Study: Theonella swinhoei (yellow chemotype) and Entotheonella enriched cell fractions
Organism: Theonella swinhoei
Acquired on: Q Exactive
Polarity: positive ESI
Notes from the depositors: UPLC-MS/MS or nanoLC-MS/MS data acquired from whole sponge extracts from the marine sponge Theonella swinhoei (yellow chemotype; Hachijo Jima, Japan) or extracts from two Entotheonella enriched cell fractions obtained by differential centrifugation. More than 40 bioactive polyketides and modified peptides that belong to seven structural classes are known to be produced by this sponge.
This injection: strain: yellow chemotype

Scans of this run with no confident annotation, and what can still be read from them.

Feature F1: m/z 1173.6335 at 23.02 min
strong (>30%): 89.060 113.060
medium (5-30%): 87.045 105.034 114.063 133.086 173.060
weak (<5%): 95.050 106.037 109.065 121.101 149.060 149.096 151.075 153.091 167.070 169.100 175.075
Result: Small ions: 89.060 C4H9O2+, 87.045 C4H7O2+. Often a marker: 89.060 (polyethylene glycol unit); isomers are possible. No confident formula. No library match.

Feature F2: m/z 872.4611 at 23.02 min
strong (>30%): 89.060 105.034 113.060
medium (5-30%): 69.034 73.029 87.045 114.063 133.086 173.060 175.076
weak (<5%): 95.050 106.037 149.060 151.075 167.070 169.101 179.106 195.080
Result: Small ions: 89.060 C4H9O2+, 87.045 C4H7O2+, 73.029 C3H5O2+. Often a marker: 89.060 (polyethylene glycol unit); isomers are possible. No confident formula. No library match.

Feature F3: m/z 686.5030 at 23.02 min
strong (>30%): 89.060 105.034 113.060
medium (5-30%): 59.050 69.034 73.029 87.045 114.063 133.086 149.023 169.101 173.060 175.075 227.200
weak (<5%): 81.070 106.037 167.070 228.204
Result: Ion formula probably C34H72NO12+. The call may need more than this one scan. Estimated probability 0.68.
Possible structures for C34H68O12 [M+NH4]+ (probability): CCCCCCCCCCCCOCCOCCOCCOCCOCCOCCOCCOCCOCCOCCOC(C)=O: 27%; none of these: 73%
Peak assignments: 59.050 C3H7O+; 69.034 C4H5O+; 73.029 C3H5O2+; 81.070 C6H9+; 87.045 C4H7O2+; 89.060 C4H9O2+; 105.034 C7H5O+; 113.060 C6H9O2+; 169.101 C13H13+; 175.075 C11H11O2+; 227.200 C14H27O2+
